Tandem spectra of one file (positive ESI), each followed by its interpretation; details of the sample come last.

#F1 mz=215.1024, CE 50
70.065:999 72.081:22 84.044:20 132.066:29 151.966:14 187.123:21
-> Ion C9H15N2O4+, likely [M+H]+ of C9H14N2O4; structure open. Likely class: Carboxylic acids and derivatives. Estimated probability 0.88. The spectrum may be mixed. Elutes at 0.3 min.

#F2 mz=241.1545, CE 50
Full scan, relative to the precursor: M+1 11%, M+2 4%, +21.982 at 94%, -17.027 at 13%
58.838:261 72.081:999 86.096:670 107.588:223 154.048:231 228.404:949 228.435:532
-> Ion C12H21N2O3+, likely [M+H]+ of C12H20N2O3; structure open. Some main peaks are unassigned, so the spectrum may be mixed. Elutes at 0.3 min.

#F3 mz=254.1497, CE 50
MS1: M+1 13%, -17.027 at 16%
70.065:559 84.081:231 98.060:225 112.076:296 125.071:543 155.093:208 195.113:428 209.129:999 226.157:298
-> The ion is C12H20N3O3+. Likely class: Carboxylic acids and derivatives. Estimated probability 0.92. Elutes at 0.3 min.

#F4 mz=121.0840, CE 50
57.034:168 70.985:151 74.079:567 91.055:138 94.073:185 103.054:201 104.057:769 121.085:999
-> The ion is C8H10N+. The selected precursor is its M+1 isotope peak. The spectrum may be mixed. Elutes at 0.3 min.

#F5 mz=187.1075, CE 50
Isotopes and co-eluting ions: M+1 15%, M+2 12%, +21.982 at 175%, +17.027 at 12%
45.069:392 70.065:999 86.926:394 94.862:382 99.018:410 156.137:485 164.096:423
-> Ion C8H15N2O3+, likely [M+H]+ of C8H14N2O3; structure open. Likely class: Carboxylic acids and derivatives. Estimated probability 0.74. Elutes at 0.3 min.
Candidates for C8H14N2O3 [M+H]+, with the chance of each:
- Alanyl-proline, CC(N)C(=O)N1CCCC1C(=O)O, p=43%
- not listed, p=57%

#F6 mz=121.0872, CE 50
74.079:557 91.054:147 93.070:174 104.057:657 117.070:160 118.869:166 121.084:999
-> Low-mass fragments fit 93.070 C7H9+, 91.054 C7H7+. Commonly read as 91.054 (benzyl or tropylium), though other structures fit. The spectrum may be mixed. Elutes at 0.4 min.

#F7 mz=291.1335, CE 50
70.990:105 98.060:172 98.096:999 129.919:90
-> Ion C15H19N2O4+, likely [M+H]+ of C15H18N2O4; structure open. This scan alone may not settle the call. Estimated probability 0.82. The spectrum may be mixed. Elutes at 0.3 min.

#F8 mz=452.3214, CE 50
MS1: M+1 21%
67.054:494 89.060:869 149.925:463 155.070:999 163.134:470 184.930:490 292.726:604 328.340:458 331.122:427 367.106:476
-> Best ion formula, uncertain: C22H46NO8+. This scan alone may not settle the call. Elutes at 0.3 min.

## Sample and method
Organism: Escherichia coli
Acquired on: Thermo Orbitrap Exploris 240
Strain: clinical isolate
Treatment: untreated growth control
Material: culture supernatant
Time: 2 h
Sample: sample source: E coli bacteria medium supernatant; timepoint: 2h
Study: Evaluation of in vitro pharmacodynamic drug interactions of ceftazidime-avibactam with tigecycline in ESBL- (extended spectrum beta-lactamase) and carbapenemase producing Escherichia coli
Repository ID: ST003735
